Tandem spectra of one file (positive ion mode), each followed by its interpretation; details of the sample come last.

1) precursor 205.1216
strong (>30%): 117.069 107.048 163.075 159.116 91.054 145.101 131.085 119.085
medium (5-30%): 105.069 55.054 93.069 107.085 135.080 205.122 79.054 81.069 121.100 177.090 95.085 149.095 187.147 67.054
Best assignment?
Likely 2-Hydroxyibuprofen, CC(C(=O)O)c1ccc(CC(C)(C)O)cc1 (C13H18O3, [M+H-H2O]+). Class: Phenylpropanoic acids. Retention 12.6 min.
Annotated peaks: m/z 205.122 C13H17O2+ (precursor); m/z 177.090 C11H13O2+ (loss of C2H4); m/z 163.075 C10H11O2+ (loss of C3H6); m/z 159.116 C12H15+ (loss of CH2O2); m/z 149.095 C10H13O+ (piece *c1ccc(CC(C)(C)O)cc1); m/z 145.101 C11H13+ (loss of C2H4O2); m/z 135.080 C9H11O+ (loss of C4H6O); m/z 131.085 C10H11+ (loss of C3H6O2); m/z 121.100 C9H13+ (loss of C4H4O2); m/z 119.085 C9H11+ (loss of C4H6O2); m/z 117.069 C9H9+ (loss of C4H8O2); m/z 107.085 C8H11+ (loss of C5H6O2); m/z 107.048 C7H7O+ (loss of C6H10O); m/z 105.069 C8H9+; m/z 95.085 C7H11+; m/z 93.069 C7H9+; m/z 91.054 C7H7+ benzyl/tropylium; m/z 81.069 C6H9+; m/z 79.054 C6H7+; m/z 67.054 C5H7+; m/z 55.054 C4H7+
Possible structures for C13H18O3 [M+H-H2O]+ (probability): 90% 2-Hydroxyibuprofen, CC(C(=O)O)c1ccc(CC(C)(C)O)cc1; 10% something else

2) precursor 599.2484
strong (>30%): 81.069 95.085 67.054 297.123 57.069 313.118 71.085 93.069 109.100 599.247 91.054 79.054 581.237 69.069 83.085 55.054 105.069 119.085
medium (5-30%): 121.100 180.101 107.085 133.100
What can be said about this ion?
Likely formula C33H34N4O7 ([M+H]+, ion C33H35N4O7+). A better scan would help confirm this. Retention 12.6 min.
Annotated peaks: m/z 599.247 C33H35N4O7+ (precursor); m/z 581.237 C33H33N4O6+ (loss of H2O); m/z 180.101 C10H14NO2+; m/z 133.100 C10H13+; m/z 121.100 C9H13+; m/z 119.085 C9H11+; m/z 109.100 C8H13+; m/z 107.085 C8H11+; m/z 105.069 C8H9+; m/z 95.085 C7H11+; m/z 93.069 C7H9+; m/z 91.054 C7H7+; m/z 83.085 C6H11+; m/z 81.069 C6H9+; m/z 79.054 C6H7+; m/z 71.085 C5H11+; m/z 69.069 C5H9+; m/z 67.054 C5H7+; m/z 57.069 C4H9+; m/z 55.054 C4H7+

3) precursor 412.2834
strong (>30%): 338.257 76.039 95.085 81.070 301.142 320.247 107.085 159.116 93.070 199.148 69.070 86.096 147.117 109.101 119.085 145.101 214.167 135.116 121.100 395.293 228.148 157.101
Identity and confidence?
Tentative composition C26H38NO3+. Class: Steroids and steroid derivatives. Retention 12.7 min.
Annotated peaks: m/z 320.247 C24H32+•; m/z 159.116 C12H15+; m/z 157.101 C12H13+; m/z 145.101 C11H13+; m/z 135.116 C10H15+; m/z 121.100 C9H13+; m/z 119.085 C9H11+; m/z 109.101 C8H13+; m/z 107.085 C8H11+; m/z 95.085 C7H11+; m/z 93.070 C7H9+; m/z 86.096 C5H12N+; m/z 81.070 C6H9+; m/z 76.039 C2H6NO2+; m/z 69.070 C5H9+

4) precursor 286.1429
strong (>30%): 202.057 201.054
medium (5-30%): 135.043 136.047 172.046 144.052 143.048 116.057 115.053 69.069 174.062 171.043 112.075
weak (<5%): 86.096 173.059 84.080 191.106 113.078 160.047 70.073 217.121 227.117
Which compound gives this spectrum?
Ion formula C17H20NO3+; adduct and structure open. Much of the strong signal is not assigned to this ion. Retention 12.7 min.

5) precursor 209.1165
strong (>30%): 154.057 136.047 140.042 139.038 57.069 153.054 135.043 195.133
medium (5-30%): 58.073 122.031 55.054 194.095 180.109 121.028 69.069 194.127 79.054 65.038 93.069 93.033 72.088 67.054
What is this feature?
Tentative composition C12H17O3+. Much of the strong signal is not assigned to this ion. Retention 12.7 min.

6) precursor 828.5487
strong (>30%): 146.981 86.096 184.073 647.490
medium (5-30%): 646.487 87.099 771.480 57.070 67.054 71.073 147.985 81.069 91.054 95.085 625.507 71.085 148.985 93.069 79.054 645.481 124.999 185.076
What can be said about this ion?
Likely formula C46H80NO8P ([M+Na]+, ion C46H80NNaO8P+). Class: Glycerophospholipids. Retention 12.7 min.
Annotated peaks: m/z 146.981 C2H5NaO4P+; m/z 95.085 C7H11+; m/z 93.069 C7H9+; m/z 91.054 C7H7+; m/z 86.096 C5H12N+; m/z 81.069 C6H9+; m/z 79.054 C6H7+; m/z 71.085 C5H11+; m/z 67.054 C5H7+; m/z 57.070 C4H9+

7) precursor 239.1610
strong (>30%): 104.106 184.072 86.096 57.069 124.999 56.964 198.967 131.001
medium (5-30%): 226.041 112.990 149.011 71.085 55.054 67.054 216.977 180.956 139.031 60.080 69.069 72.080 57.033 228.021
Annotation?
Low-mass fragments fit 104.106 C5H14NO+, 86.096 C5H12N+, 72.080 C4H10N+, 71.085 C5H11+, 69.069 C5H9+, 60.080 C3H10N+, 57.069 C4H9+, 57.033 C3H5O+, 55.054 C4H7+. Commonly read as 104.106 (choline), though other structures fit. Retention 12.7 min.

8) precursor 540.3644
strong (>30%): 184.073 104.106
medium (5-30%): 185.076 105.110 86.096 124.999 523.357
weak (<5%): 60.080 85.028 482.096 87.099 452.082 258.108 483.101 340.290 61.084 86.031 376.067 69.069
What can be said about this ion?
A weak lead: LPC 18:0;O, C26H54NO8P, [M+H]+. Retention 12.7 min.
Annotated peaks: m/z 184.073 C5H15NO4P+; m/z 124.999 C2H6O4P+; m/z 104.106 C5H14NO+; m/z 86.096 C5H12N+; m/z 60.080 C3H10N+

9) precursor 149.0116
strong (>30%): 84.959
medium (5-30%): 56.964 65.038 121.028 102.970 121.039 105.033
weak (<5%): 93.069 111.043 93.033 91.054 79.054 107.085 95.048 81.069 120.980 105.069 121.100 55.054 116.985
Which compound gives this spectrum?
Likely calcium adduct ion: CaC3H9O4+. A better scan would help confirm this. Retention 12.7 min.

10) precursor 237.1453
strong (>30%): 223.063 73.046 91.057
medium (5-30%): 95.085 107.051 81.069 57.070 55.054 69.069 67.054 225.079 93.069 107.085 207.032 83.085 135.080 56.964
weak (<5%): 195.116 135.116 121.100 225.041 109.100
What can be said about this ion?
Reads as siloxane background ion. Retention 12.8 min.

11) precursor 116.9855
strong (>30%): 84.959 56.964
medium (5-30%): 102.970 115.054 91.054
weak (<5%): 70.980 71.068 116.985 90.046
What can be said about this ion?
Reads as inorganic or metal-containing ion. Retention 12.8 min.

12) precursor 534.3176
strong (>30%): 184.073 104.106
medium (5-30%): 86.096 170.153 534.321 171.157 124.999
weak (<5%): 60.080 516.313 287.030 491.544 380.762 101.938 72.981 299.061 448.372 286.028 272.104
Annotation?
Likely the lipid PC 18:2 (C26H48NO8P, [M+H]+). Retention 12.8 min.
Annotated peaks: m/z 534.321 C26H49NO8P+ (precursor); m/z 184.073 C5H15NO4P+; m/z 170.153 C10H20NO+; m/z 124.999 C2H6O4P+; m/z 104.106 C5H14NO+; m/z 86.096 C5H12N+; m/z 60.080 C3H10N+

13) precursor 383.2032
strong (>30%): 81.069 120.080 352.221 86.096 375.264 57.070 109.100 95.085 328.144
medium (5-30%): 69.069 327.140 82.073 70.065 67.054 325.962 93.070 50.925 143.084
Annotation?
Neutral losses: C4H8 to 327.140. Low-mass fragments fit 143.084 C11H11+, 120.080 C8H10N+, 109.100 C8H13+, 95.085 C7H11+, 93.070 C7H9+, 86.096 C5H12N+, 81.069 C6H9+, 70.065 C4H8N+, 69.069 C5H9+, 67.054 C5H7+, 57.070 C4H9+. Commonly read as 120.080 (phenylalanine immonium), 86.096 (leucine or isoleucine immonium), 70.065 (proline immonium), though other structures fit. Retention 12.9 min.

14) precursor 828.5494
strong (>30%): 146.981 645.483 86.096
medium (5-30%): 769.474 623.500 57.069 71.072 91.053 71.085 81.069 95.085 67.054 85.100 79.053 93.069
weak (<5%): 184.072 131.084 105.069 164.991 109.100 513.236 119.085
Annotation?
Likely formula C46H80NO8P ([M+Na]+, ion C46H80NNaO8P+). Class: Glycerophospholipids. Retention 12.9 min.
Annotated peaks: m/z 769.474 C43H71NaO8P+ (loss of C3H9N); m/z 623.500 C41H67O4+; m/z 164.991 C2H7NaO5P+; m/z 146.981 C2H5NaO4P+; m/z 131.084 C10H11+; m/z 109.100 C8H13+; m/z 105.069 C8H9+; m/z 95.085 C7H11+; m/z 93.069 C7H9+; m/z 91.053 C7H7+; m/z 86.096 C5H12N+; m/z 85.100 C6H13+; m/z 81.069 C6H9+; m/z 79.053 C6H7+; m/z 71.085 C5H11+; m/z 67.054 C5H7+; m/z 57.069 C4H9+

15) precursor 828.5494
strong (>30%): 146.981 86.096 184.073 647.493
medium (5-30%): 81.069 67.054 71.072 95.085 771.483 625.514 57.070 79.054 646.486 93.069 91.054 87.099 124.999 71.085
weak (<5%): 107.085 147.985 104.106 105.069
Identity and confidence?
Likely formula C46H80NO8P ([M+Na]+, ion C46H80NNaO8P+). Class: Glycerophospholipids. Retention 12.9 min.
Annotated peaks: m/z 146.981 C2H5NaO4P+; m/z 107.085 C8H11+; m/z 105.069 C8H9+; m/z 104.106 C5H14NO+; m/z 95.085 C7H11+; m/z 93.069 C7H9+; m/z 91.054 C7H7+; m/z 86.096 C5H12N+; m/z 81.069 C6H9+; m/z 79.054 C6H7+; m/z 71.085 C5H11+; m/z 67.054 C5H7+; m/z 57.070 C4H9+

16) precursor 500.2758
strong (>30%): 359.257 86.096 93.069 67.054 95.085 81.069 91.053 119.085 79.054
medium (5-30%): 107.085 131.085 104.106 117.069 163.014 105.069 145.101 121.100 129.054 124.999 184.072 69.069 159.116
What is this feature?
Tentative composition C25H43NO7P+. Retention 12.9 min.
Annotated peaks: m/z 184.072 C5H15NO4P+; m/z 163.014 C5H8O4P+; m/z 159.116 C12H15+; m/z 145.101 C11H13+; m/z 131.085 C10H11+; m/z 129.054 C6H9O3+; m/z 124.999 C2H6O4P+; m/z 121.100 C9H13+; m/z 119.085 C9H11+; m/z 117.069 C9H9+; m/z 107.085 C8H11+; m/z 105.069 C8H9+; m/z 104.106 C5H14NO+; m/z 95.085 C7H11+; m/z 93.069 C7H9+; m/z 91.053 C7H7+; m/z 86.096 C5H12N+; m/z 81.069 C6H9+; m/z 79.054 C6H7+; m/z 69.069 C5H9+; m/z 67.054 C5H7+

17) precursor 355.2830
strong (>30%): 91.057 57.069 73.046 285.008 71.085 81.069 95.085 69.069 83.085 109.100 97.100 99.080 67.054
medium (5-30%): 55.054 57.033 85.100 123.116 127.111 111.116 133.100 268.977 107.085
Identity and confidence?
Likely formula C21H38O4 ([M+H]+, ion C21H39O4+). Retention 12.9 min.
Annotated peaks: m/z 133.100 C10H13+; m/z 127.111 C8H15O+; m/z 123.116 C9H15+; m/z 111.116 C8H15+; m/z 109.100 C8H13+; m/z 107.085 C8H11+; m/z 99.080 C6H11O+; m/z 97.100 C7H13+; m/z 95.085 C7H11+; m/z 85.100 C6H13+; m/z 83.085 C6H11+; m/z 81.069 C6H9+; m/z 71.085 C5H11+; m/z 69.069 C5H9+; m/z 67.054 C5H7+; m/z 57.069 C4H9+; m/z 57.033 C3H5O+; m/z 55.054 C4H7+

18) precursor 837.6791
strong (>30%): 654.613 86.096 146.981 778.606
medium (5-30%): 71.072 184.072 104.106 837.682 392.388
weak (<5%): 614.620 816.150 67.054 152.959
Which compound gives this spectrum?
Likely the lipid SM 42:1;O2 (C47H95N2O6P, [M+Na]+). Retention 12.9 min.
Annotated peaks: m/z 837.682 C47H95N2NaO6P+ (precursor); m/z 778.606 C44H86NNaO6P+ (loss of C3H9N); m/z 614.620 C42H80NO+; m/z 146.981 C2H5NaO4P+; m/z 104.106 C5H14NO+; m/z 86.096 C5H12N+

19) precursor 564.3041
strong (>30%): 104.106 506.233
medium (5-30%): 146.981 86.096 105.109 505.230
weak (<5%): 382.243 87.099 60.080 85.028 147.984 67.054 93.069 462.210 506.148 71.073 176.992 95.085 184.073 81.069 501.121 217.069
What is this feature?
A weak lead: LPC 20:5, C28H48NO7P, [M+Na]+. Retention 12.9 min.
Annotated peaks: m/z 505.230 C25H39NaO7P+ (loss of C3H9N); m/z 146.981 C2H5NaO4P+; m/z 104.106 C5H14NO+; m/z 86.096 C5H12N+

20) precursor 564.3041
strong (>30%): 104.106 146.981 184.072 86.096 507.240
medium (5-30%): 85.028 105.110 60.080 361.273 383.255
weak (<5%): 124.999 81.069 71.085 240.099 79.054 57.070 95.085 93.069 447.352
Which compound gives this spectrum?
A weak lead: LPC 20:5, C28H48NO7P, [M+Na]+. Retention 12.9 min.
Annotated peaks: m/z 383.255 C25H35O3+; m/z 146.981 C2H5NaO4P+; m/z 104.106 C5H14NO+; m/z 86.096 C5H12N+; m/z 85.028 C4H5O2+; m/z 81.069 C6H9+; m/z 79.054 C6H7+; m/z 71.085 C5H11+; m/z 60.080 C3H10N+

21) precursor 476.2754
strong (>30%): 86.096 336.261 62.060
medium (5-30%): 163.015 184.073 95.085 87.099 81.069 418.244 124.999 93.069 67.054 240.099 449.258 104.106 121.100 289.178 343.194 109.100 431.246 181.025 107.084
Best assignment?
A weak lead: LPE 18:3, C23H42NO7P, [M+H]+. A better scan would help confirm this. Retention 13.0 min.
Annotated peaks: m/z 184.073 C5H15NO4P+; m/z 181.025 C5H10O5P+; m/z 163.015 C5H8O4P+; m/z 124.999 C2H6O4P+; m/z 121.100 C9H13+; m/z 109.100 C8H13+; m/z 107.084 C8H11+; m/z 104.106 C5H14NO+; m/z 95.085 C7H11+; m/z 93.069 C7H9+; m/z 86.096 C5H12N+; m/z 81.069 C6H9+; m/z 67.054 C5H7+; m/z 62.060 C2H8NO+

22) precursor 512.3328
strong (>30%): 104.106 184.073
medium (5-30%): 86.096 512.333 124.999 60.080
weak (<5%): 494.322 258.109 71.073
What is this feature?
A weak lead: LPC 16:0;O, C24H50NO8P, [M+H]+. Retention 13.0 min.
Annotated peaks: m/z 512.333 C24H51NO8P+ (precursor); m/z 184.073 C5H15NO4P+; m/z 124.999 C2H6O4P+; m/z 104.106 C5H14NO+; m/z 86.096 C5H12N+; m/z 60.080 C3H10N+

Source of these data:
Source: Homo sapiens
MS platform: Orbitrap Fusion Lumos
Preparation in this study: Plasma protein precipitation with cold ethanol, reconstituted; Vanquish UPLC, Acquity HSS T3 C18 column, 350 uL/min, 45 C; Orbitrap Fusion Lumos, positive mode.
Material: plasma (NIST RM 8231 suite)
Extract: cold ethanol protein precipitation
Method: C18 HSS T3, positive mode
Group: suite 2 material C
Project: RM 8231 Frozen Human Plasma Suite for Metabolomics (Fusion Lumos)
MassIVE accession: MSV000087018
